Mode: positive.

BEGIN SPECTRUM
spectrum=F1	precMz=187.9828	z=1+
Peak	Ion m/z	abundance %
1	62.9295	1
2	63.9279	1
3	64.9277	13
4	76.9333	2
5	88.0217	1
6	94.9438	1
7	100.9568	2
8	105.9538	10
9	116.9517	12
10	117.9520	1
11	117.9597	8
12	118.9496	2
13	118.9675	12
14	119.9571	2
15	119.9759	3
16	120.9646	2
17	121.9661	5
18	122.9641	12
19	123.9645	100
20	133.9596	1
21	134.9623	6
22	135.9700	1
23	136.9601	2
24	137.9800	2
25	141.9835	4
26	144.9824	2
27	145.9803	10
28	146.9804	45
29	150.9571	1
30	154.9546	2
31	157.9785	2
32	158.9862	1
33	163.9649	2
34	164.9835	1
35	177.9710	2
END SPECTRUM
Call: Likely inorganic or metal-containing ion. Estimated probability 0.80. Elutes at 13.5 min.

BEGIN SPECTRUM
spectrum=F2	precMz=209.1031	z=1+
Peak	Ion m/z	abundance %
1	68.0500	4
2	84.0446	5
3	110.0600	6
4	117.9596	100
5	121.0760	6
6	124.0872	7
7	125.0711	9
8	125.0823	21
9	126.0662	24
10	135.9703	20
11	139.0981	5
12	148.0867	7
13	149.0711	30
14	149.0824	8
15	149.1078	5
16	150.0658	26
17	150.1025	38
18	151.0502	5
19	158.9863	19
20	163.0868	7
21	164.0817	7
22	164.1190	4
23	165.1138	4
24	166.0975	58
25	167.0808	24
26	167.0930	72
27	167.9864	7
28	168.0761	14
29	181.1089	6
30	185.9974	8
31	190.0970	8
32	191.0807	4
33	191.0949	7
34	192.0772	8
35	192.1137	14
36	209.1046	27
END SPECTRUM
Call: No confident match or formula. Elutes at 13.7 min.

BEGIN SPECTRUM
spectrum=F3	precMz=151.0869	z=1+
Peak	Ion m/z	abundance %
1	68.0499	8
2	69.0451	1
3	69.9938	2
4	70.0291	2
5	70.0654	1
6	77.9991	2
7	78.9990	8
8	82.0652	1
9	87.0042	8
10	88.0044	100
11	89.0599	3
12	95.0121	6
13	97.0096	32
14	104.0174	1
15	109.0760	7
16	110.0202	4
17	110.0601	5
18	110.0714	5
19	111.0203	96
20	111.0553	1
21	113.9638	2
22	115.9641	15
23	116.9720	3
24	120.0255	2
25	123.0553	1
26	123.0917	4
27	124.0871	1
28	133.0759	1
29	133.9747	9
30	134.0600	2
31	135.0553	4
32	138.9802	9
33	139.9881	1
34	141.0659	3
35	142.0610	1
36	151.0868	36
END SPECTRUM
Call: No confident match or formula. Elutes at 13.7 min.

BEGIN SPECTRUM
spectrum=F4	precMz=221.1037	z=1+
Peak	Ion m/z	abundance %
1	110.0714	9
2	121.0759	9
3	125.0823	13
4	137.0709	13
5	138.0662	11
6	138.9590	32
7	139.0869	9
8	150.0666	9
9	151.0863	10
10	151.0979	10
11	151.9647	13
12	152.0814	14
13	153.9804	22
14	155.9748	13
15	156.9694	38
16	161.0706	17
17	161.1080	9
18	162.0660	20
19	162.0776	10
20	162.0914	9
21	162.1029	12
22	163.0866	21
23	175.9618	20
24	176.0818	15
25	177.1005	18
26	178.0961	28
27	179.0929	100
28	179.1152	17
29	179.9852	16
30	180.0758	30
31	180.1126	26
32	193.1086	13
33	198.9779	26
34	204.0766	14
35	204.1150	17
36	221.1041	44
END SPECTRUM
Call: Unknown. Elutes at 13.7 min.

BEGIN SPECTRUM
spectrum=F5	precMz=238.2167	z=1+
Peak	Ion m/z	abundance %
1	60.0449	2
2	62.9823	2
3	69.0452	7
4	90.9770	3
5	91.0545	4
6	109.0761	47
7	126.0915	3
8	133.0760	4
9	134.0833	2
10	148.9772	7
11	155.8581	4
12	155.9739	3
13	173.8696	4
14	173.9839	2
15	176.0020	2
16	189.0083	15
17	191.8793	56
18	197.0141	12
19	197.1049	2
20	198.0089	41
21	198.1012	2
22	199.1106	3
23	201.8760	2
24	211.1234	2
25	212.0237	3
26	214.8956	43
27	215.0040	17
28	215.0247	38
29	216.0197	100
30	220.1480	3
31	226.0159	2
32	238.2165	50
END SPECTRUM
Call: No confident match or formula. Elutes at 13.8 min.

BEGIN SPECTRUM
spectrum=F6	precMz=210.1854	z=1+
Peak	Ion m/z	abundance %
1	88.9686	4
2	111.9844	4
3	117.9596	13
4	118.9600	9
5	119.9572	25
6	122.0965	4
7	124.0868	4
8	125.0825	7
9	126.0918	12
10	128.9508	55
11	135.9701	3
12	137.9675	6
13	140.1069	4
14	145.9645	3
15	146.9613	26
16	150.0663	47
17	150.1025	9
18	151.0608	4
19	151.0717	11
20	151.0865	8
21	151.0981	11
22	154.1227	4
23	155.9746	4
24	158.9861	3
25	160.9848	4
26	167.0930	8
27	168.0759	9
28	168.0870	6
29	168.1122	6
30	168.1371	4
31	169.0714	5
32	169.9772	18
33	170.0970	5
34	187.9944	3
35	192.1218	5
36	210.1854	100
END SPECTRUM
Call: Not annotated. Elutes at 13.8 min.

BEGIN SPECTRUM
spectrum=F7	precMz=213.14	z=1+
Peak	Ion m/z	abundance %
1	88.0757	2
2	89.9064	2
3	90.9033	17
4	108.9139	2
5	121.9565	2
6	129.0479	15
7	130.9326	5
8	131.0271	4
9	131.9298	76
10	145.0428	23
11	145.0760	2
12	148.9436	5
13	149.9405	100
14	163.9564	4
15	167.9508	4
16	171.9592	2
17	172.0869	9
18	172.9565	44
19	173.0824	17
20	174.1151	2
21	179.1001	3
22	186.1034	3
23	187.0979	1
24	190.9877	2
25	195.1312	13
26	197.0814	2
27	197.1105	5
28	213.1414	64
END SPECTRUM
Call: Unknown. Elutes at 13.7 min.

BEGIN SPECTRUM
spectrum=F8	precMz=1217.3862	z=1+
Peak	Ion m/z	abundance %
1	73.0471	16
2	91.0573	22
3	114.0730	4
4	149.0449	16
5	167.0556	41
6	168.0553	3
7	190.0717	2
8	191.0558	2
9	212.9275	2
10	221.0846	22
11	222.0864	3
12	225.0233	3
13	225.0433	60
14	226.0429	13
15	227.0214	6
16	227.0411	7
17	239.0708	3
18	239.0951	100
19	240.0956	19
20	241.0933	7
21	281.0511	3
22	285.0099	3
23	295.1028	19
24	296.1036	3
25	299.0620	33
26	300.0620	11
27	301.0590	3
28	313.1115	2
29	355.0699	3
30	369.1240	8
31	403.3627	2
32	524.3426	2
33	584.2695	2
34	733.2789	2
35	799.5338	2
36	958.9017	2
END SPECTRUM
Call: Likely siloxane background ion. Estimated probability 0.95. Elutes at 13.5 min.

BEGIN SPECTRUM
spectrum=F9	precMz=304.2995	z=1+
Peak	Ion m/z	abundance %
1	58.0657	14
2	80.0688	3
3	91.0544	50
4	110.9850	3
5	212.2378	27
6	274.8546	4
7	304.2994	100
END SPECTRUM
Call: Unassigned. Elutes at 13.6 min.

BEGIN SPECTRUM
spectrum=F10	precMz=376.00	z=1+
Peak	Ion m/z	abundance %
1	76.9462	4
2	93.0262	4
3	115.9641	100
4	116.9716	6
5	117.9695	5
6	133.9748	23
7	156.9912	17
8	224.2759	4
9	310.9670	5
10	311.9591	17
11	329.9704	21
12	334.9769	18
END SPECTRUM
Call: Likely inorganic or metal-containing ion. Estimated probability 0.80. Elutes at 13.6 min.

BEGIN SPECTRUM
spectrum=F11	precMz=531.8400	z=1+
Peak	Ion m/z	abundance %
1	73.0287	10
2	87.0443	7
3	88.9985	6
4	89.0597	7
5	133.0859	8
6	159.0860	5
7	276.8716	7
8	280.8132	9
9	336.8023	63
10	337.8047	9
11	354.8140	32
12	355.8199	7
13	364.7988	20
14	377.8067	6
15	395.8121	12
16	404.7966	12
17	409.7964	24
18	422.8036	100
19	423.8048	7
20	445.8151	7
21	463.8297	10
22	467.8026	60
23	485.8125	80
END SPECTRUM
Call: Likely inorganic or metal-containing ion. Estimated probability 0.80. Elutes at 13.7 min.

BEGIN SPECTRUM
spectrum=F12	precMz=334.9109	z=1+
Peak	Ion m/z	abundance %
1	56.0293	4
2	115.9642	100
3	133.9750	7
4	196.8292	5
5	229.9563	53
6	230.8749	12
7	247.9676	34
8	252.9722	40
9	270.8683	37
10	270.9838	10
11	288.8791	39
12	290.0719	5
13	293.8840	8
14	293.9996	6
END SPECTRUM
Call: Likely inorganic or metal-containing ion. Estimated probability 0.80. Elutes at 13.6 min.

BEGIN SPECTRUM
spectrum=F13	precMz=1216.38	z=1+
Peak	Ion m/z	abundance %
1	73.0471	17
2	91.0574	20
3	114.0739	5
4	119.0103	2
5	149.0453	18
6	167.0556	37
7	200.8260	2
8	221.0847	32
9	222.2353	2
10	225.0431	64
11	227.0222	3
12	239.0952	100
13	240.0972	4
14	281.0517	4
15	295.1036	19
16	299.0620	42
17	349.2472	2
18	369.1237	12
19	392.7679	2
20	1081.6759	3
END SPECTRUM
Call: Likely siloxane background ion. Estimated probability 0.95. Elutes at 13.5 min.

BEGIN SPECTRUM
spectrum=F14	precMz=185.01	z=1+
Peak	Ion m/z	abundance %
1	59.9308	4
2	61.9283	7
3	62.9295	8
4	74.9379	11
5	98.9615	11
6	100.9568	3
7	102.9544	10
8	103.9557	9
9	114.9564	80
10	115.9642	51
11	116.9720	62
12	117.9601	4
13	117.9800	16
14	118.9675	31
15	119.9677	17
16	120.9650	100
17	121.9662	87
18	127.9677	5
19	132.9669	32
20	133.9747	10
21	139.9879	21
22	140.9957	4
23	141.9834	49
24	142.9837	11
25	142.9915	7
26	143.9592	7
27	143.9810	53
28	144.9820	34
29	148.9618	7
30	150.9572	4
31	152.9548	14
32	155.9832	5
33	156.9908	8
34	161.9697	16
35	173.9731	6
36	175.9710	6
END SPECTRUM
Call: Likely inorganic or metal-containing ion. Estimated probability 0.80. Elutes at 13.3 min.

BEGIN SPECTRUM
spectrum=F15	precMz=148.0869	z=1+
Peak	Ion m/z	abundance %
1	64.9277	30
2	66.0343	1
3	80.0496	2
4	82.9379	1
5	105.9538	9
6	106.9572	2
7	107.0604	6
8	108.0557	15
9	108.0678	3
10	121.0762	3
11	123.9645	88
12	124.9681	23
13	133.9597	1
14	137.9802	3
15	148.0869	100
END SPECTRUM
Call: Unassigned. Elutes at 13.7 min.

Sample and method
Acquired on: Q Exactive
This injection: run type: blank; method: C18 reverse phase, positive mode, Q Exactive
Dataset: ONR Primary - plasma
Repository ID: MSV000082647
